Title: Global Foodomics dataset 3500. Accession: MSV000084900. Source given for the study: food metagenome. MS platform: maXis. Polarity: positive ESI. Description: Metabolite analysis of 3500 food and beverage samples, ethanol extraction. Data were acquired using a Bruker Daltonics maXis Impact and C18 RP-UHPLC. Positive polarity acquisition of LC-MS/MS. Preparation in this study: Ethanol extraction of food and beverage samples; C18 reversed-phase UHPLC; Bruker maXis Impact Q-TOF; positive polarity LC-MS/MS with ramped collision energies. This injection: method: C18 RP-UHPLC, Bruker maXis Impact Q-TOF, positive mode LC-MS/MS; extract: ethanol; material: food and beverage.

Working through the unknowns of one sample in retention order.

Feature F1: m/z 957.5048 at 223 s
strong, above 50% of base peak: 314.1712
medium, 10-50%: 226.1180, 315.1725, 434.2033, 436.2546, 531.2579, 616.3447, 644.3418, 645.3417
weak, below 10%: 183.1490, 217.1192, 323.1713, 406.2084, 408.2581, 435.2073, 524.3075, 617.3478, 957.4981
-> Ion C45H69N10O13+, likely [M+H]+ of C45H68N10O13; structure open.
Annotated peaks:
m/z 226.1180 C10H16N3O3+
m/z 314.1712 C14H24N3O5+
m/z 323.1713 C15H23N4O4+
m/z 406.2084 C19H28N5O5+
m/z 957.4981 precursor

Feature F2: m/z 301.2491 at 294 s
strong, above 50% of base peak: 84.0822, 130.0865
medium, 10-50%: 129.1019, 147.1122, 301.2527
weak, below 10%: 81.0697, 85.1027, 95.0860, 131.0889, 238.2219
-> Tentatively Lys-C10:0, CCCCCCCCCC(=O)NC(CCCCN)C(=O)O (C16H32N2O3, [M+H]+). Likely class: Carboxylic acids and derivatives.
Annotated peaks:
m/z 81.0697 C6H9+
m/z 95.0860 C7H11+
m/z 129.1019 C6H13N2O+
m/z 130.0865 C6H12NO2+
m/z 147.1122 C6H15N2O2+
Chance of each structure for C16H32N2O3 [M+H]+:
Lys-C10:0, CCCCCCCCCC(=O)NC(CCCCN)C(=O)O (65%)
not listed (35%)

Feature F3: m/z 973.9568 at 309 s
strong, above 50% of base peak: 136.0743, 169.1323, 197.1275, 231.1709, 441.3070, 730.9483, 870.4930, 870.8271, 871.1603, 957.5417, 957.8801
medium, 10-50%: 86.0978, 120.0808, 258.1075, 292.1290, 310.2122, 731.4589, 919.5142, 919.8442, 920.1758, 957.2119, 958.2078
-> Fragments with one fitting formula: 120.0808 C8H10N+. Possible markers: 120.0808 (phenylalanine immonium).

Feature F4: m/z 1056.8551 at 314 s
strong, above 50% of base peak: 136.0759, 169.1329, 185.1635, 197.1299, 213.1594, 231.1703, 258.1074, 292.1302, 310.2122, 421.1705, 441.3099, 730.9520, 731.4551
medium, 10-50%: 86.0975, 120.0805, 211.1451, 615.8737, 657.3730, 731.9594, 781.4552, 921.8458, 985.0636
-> Fragments with one fitting formula: 136.0759 C8H10NO+, 120.0805 C8H10N+. Possible markers: 136.0759 (tyrosine immonium), 120.0805 (phenylalanine immonium).

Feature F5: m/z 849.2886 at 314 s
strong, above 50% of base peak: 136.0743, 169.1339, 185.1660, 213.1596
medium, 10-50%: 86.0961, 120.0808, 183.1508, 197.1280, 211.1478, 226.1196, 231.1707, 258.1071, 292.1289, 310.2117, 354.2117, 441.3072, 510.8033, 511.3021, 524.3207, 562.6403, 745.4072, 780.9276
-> Fragments with one fitting formula: 169.1339 C9H17N2O+, 120.0808 C8H10N+, 86.0961 C5H12N+. Possible markers: 120.0808 (phenylalanine immonium), 86.0961 (leucine or isoleucine immonium).

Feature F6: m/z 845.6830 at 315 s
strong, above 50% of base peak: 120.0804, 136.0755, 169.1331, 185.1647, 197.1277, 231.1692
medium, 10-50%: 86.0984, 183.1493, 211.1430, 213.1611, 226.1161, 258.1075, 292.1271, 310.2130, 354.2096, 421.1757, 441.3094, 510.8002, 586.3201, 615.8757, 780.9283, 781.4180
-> Fragments with one fitting formula: 169.1331 C9H17N2O+, 136.0755 C8H10NO+, 120.0804 C8H10N+. Possible markers: 136.0755 (tyrosine immonium), 120.0804 (phenylalanine immonium).

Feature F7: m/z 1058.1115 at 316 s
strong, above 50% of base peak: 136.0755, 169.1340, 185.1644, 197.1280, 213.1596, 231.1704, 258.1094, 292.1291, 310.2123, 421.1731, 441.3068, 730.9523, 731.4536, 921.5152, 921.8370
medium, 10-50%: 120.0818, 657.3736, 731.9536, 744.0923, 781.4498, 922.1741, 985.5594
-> Fragments with one fitting formula: 169.1340 C9H17N2O+, 136.0755 C8H10NO+. Possible markers: 136.0755 (tyrosine immonium).

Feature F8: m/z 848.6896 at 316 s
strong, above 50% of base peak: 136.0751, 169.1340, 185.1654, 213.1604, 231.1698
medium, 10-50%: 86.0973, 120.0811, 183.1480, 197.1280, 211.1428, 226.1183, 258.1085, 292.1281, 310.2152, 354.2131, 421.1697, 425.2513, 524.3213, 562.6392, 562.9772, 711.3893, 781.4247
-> Fragments with one fitting formula: 169.1340 C9H17N2O+, 120.0811 C8H10N+. Possible markers: 120.0811 (phenylalanine immonium).

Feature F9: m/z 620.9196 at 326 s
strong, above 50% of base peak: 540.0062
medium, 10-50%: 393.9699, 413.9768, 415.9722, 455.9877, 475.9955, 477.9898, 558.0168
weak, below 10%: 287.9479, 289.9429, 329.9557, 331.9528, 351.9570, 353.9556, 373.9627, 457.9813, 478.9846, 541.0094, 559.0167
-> Reads as inorganic or metal-containing ion.

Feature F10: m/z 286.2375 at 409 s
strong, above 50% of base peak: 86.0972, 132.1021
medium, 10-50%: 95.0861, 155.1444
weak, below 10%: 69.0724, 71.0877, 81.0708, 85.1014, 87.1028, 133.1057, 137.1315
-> Tentatively 2-(decanoylamino)hexanoic acid, CCCCCCCCCC(=O)NC(CCCC)C(=O)O or a related isomer (C16H31NO3, [M+H]+). Likely class: Carboxylic acids and derivatives.
Annotated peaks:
m/z 81.0708 C6H9+
m/z 85.1014 C6H13+
m/z 86.0972 C5H12N+
m/z 95.0861 C7H11+
m/z 132.1021 C6H14NO2+
Chance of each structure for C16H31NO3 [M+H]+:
Leu-C10:0, CCCCCCCCCC(=O)NC(CC(C)C)C(=O)O (30%)
2-(decanoylamino)hexanoic acid, CCCCCCCCCC(=O)NC(CCCC)C(=O)O (4%)
2-(decanoylamino)-3-methylpentanoic acid, CCCCCCCCCC(=O)NC(C(=O)O)C(C)CC (in silico) (3%)
not listed (63%)

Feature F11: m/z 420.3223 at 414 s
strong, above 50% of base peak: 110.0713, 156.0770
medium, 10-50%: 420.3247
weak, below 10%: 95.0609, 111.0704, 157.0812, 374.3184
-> Tentatively the lipid FA 18:1 amide of histidine (C24H41N3O3, [M+H]+).
Annotated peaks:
m/z 110.0713 C5H8N3+
m/z 156.0770 C6H10N3O2+
m/z 420.3247 precursor

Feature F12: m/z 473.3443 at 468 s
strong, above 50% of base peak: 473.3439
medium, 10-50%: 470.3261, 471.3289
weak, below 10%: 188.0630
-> Best ion formula, uncertain: C24H50NaO7+. Another ion of the same compound would help confirm this.
